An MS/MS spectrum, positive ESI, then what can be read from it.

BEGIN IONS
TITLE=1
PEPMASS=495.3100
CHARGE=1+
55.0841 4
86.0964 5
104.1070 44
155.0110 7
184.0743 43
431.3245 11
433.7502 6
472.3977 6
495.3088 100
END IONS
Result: Low-mass fragments fit 104.1070 C5H14NO+, 86.0964 C5H12N+. No formula scored well. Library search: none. It comes off at 413 s.

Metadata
Species: Mus musculus
MS platform: Q Exactive
Study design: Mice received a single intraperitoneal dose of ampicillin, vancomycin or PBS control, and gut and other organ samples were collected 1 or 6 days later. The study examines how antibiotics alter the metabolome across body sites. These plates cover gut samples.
Extract: methanol-water (1:1)
Method: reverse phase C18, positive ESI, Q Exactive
Material: caecum
Project: ABX 3D Mouse Plates 1-16
